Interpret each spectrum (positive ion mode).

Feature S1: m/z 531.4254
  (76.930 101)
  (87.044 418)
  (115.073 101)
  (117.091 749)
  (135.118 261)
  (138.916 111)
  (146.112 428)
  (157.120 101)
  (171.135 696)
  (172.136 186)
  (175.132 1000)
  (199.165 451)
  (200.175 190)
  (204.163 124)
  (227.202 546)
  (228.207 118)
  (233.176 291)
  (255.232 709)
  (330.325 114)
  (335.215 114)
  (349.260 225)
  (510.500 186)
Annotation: Tentative composition C30H59O7+. RT 8.9 min.

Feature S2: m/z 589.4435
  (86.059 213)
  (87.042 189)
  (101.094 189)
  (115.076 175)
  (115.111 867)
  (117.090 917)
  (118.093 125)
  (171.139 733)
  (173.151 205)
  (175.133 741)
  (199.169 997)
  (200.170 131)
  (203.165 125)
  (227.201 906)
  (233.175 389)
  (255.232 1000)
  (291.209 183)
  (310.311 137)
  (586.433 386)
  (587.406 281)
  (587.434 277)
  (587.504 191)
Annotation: Tentative composition C36H61O6+. A better scan would help confirm this. Confidence 0.72. RT 8.9 min.
Assigned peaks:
  m/z 115.076 C6H11O2+
  m/z 115.111 C7H15O+
  m/z 171.139 C10H19O2+
  m/z 175.133 C9H19O3+
  m/z 199.169 C12H23O2+
  m/z 203.165 C11H23O3+
  m/z 227.201 C14H27O2+
  m/z 233.175 C12H25O4+
  m/z 255.232 C16H31O2+
  m/z 291.209 C22H27+

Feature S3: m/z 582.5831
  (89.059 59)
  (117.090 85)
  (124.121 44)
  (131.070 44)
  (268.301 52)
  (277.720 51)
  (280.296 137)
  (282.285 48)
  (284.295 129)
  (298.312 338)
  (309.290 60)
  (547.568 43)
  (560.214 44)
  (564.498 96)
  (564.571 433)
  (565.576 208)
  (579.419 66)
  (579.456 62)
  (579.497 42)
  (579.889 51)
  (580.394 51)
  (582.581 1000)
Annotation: Ion C37H76NO3+, likely [M+H]+ of C37H75NO3; structure open. RT 9.1 min.

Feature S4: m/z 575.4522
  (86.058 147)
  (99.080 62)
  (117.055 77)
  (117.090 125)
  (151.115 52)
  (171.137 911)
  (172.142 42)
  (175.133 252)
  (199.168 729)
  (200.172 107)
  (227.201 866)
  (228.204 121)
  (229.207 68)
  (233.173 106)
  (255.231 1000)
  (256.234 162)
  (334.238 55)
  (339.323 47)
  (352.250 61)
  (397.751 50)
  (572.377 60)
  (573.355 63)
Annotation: Tentatively CCCCCCCCCCCC(=O)OCCOCCOCCOCCOCCOC(=O)CCCCCCCCC or a related isomer (C32H62O8, [M+H]+). Confidence 0.64. RT 8.8 min.
Assigned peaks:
  m/z 99.080 C6H11O+
  m/z 117.055 C5H9O3+
  m/z 117.090 C6H13O2+
  m/z 171.137 C10H19O2+
  m/z 175.133 C9H19O3+
  m/z 199.168 C12H23O2+
  m/z 227.201 C14H27O2+
  m/z 233.173 C12H25O4+
  m/z 255.231 C16H31O2+
  m/z 339.323 C22H43O2+
Possible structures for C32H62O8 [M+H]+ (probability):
  CCCCCCCCCCCC(=O)OCCOCCOCCOCCOCCOC(=O)CCCCCCCCC: 64%
  other: 36%

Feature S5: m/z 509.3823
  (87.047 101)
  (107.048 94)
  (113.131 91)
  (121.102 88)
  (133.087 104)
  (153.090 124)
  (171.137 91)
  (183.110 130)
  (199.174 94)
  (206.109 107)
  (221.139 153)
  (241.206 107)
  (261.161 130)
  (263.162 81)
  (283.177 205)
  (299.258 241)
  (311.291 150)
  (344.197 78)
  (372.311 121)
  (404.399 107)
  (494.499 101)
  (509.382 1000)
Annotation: Tentative composition C30H53O6+. RT 9.0 min.

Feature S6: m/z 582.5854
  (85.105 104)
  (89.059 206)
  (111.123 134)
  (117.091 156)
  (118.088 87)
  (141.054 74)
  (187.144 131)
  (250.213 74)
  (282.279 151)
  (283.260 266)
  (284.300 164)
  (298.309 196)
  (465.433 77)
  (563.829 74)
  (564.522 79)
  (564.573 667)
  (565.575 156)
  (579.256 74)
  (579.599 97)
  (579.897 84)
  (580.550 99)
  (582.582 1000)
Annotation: Ion formula C37H76NO3+; adduct and structure open. A better scan would help confirm this. RT 9.0 min.

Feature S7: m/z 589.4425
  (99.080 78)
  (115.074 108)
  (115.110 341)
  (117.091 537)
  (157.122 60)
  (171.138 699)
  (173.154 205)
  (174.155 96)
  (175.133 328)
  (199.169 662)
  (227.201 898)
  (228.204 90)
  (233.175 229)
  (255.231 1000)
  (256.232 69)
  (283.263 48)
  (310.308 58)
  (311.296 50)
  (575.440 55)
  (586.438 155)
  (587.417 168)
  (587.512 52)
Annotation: Tentative composition C36H61O6+. A better scan would help confirm this. Confidence 0.62. RT 8.8 min.
Assigned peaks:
  m/z 99.080 C6H11O+
  m/z 115.074 C6H11O2+
  m/z 117.091 C6H13O2+
  m/z 157.122 C9H17O2+
  m/z 171.138 C10H19O2+
  m/z 173.154 C10H21O2+
  m/z 175.133 C9H19O3+
  m/z 199.169 C12H23O2+
  m/z 227.201 C14H27O2+
  m/z 233.175 C12H25O4+
  m/z 255.231 C16H31O2+
  m/z 283.263 C18H35O2+

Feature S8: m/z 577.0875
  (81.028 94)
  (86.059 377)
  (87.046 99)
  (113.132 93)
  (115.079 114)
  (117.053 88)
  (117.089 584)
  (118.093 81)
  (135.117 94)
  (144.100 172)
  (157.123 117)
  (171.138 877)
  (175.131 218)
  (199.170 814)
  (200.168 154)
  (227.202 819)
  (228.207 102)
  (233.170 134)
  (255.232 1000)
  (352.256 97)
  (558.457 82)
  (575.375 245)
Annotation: Fragments with one fitting formula: 157.123 C9H17O2+, 135.117 C10H15+, 113.132 C8H17+, 86.059 C4H8NO+. Formula: undetermined. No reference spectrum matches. RT 8.9 min.

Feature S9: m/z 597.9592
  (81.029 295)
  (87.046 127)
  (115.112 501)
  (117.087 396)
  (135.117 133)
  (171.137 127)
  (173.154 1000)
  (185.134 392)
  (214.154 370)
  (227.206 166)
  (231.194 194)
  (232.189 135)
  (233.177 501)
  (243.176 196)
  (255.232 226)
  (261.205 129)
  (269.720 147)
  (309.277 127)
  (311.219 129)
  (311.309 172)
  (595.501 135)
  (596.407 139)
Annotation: Fragments with one fitting formula: 173.154 C10H21O2+, 135.117 C10H15+, 115.112 C7H15O+. Formula: undetermined. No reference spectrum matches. RT 8.9 min.

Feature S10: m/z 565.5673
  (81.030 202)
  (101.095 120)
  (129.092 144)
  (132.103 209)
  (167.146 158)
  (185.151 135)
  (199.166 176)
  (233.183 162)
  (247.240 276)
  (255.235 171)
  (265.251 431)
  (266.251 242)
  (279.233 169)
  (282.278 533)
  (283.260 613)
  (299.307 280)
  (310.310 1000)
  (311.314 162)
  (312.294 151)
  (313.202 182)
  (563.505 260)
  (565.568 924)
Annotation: Ion formula C36H73N2O2+; adduct and structure open. A better scan would help confirm this. RT 9.1 min.

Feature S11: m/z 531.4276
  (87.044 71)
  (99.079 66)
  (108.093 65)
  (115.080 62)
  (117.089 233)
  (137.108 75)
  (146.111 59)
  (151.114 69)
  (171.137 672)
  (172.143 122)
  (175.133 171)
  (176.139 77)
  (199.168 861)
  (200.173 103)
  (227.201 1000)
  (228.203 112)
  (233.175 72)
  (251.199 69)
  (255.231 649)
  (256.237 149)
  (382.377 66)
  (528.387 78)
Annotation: Tentative composition C30H59O7+. Confidence 0.59. RT 8.9 min.
Assigned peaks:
  m/z 87.044 C4H7O2+
  m/z 99.079 C6H11O+
  m/z 171.137 C10H19O2+
  m/z 175.133 C9H19O3+
  m/z 199.168 C12H23O2+
  m/z 227.201 C14H27O2+
  m/z 233.175 C12H25O4+
  m/z 251.199 C16H27O2+
  m/z 255.231 C16H31O2+
Possible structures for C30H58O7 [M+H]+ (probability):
  CCCCCCCCCCCC(=O)OCCOCCOCCOCCOC(=O)CCCCCCCCC: 48%
  other: 52%

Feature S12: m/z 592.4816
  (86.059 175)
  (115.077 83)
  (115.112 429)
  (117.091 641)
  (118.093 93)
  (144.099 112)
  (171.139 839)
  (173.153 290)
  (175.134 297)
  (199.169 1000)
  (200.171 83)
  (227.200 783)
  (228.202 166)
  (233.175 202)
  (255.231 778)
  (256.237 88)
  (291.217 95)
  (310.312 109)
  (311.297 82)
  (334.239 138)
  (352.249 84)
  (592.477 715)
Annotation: Fragments with one fitting formula: 171.139 C10H19O2+, 115.112 C7H15O+, 86.059 C4H8NO+. Formula: undetermined. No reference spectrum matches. RT 8.9 min.

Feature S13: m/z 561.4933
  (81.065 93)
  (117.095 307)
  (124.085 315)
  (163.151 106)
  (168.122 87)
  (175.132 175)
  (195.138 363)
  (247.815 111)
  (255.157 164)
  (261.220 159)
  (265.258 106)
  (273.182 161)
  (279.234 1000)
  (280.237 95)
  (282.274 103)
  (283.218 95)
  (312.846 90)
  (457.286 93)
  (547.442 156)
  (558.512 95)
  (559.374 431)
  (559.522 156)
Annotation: Formula: undetermined. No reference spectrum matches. RT 9.1 min.

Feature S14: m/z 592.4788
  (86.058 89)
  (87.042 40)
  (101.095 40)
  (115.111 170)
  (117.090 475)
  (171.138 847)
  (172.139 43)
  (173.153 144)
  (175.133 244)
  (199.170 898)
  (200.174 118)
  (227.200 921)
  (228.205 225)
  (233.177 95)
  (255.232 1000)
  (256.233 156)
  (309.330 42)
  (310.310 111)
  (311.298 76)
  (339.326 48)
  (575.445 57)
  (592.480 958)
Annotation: Tentative composition C32H66NO8+. This ion alone may not settle the call. Confidence 0.61. RT 8.8 min.
Assigned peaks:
  m/z 115.111 C7H15O+
  m/z 117.090 C6H13O2+
  m/z 171.138 C10H19O2+
  m/z 173.153 C10H21O2+
  m/z 175.133 C9H19O3+
  m/z 199.170 C12H23O2+
  m/z 227.200 C14H27O2+
  m/z 255.232 C16H31O2+
  m/z 310.310 C20H40NO+
  m/z 339.326 C22H43O2+
  m/z 592.480 precursor

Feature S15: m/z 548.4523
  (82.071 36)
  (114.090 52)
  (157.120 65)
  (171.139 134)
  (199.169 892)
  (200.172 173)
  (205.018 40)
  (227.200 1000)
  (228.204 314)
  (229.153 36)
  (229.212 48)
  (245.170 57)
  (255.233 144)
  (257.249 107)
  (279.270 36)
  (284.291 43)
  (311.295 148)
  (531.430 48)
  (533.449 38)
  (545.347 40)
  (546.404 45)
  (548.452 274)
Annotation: Tentative composition C30H62NO7+. A better scan would help confirm this. Confidence 0.78. RT 8.9 min.
Assigned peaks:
  m/z 114.090 C6H12NO+
  m/z 199.169 C12H23O2+
  m/z 227.200 C14H27O2+
  m/z 311.295 C20H39O2+
  m/z 548.452 precursor

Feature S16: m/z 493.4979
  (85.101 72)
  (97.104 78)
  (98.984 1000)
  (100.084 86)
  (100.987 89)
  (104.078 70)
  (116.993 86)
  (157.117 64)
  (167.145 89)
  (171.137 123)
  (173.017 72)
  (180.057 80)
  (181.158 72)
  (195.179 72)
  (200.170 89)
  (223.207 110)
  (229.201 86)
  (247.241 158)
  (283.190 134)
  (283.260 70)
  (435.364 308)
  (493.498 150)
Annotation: Fragments with one fitting formula: 85.101 C6H13+. Formula: undetermined. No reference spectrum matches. RT 9.1 min.

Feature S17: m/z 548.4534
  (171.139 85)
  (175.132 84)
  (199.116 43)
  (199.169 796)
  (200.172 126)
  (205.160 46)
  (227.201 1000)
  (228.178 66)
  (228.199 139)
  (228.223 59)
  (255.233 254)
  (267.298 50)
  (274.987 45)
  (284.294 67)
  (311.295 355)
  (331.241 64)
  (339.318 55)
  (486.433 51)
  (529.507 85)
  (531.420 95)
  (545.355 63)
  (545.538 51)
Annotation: Tentative composition C30H62NO7+. A better scan would help confirm this. Confidence 0.80. RT 8.9 min.
Assigned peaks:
  m/z 175.132 C9H19O3+
  m/z 199.169 C12H23O2+
  m/z 227.201 C14H27O2+
  m/z 255.233 C16H31O2+
  m/z 284.294 C18H38NO+
  m/z 311.295 C20H39O2+

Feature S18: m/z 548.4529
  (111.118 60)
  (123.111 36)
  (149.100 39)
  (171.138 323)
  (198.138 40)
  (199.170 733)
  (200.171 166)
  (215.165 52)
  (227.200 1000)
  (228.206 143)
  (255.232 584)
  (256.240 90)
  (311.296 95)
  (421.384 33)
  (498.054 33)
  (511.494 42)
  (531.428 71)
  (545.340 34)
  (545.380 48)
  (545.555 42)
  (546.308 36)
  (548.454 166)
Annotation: Tentatively CCCCCCCCCCCC(=O)OCCOCCOCCOCCOC(=O)CCCCCCCCC or a related isomer (C30H58O7, [M+NH4]+). Confidence 0.53. RT 8.9 min.
Assigned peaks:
  m/z 171.138 C10H19O2+
  m/z 199.170 C12H23O2+
  m/z 215.165 C12H23O3+
  m/z 227.200 C14H27O2+
  m/z 255.232 C16H31O2+
  m/z 311.296 C20H39O2+
  m/z 548.454 precursor
Possible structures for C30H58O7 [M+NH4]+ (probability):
  CCCCCCCCCCCC(=O)OCCOCCOCCOCCOC(=O)CCCCCCCCC: 53%
  other: 47%

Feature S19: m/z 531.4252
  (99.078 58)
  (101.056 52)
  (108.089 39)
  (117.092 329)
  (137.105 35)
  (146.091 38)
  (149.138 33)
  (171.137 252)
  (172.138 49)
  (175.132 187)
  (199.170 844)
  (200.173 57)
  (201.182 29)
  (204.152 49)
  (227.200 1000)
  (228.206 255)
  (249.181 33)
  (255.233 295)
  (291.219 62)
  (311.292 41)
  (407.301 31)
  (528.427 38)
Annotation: Ion formula C30H59O7+; adduct and structure open. A better scan would help confirm this. Confidence 0.92. RT 8.9 min.
Assigned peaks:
  m/z 171.137 C10H19O2+
  m/z 175.132 C9H19O3+
  m/z 227.200 C14H27O2+
  m/z 255.233 C16H31O2+

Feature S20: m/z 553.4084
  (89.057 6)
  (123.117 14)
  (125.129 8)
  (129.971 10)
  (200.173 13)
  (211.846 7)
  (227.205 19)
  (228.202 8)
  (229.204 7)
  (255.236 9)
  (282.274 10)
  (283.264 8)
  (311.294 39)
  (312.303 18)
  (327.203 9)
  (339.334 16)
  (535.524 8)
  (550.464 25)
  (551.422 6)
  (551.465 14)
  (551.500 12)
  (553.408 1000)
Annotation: Tentative composition C30H58NaO7+. This ion alone may not settle the call. RT 8.8 min.

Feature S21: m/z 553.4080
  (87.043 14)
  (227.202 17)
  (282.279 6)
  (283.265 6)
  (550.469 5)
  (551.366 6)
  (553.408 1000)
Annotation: Tentative composition C30H58NaO7+. This ion alone may not settle the call. RT 8.9 min.

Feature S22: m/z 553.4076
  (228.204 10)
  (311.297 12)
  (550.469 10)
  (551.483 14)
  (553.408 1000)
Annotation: Tentative composition C30H58NaO7+. This ion alone may not settle the call. RT 8.9 min.

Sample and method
Organism or sample type: Homo sapiens
MS platform: maXis
Preparation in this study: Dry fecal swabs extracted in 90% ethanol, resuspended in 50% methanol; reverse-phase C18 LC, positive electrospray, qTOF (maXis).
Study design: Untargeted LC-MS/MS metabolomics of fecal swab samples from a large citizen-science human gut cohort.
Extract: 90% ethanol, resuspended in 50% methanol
Material: feces
Project: AmericanGut3K dataset
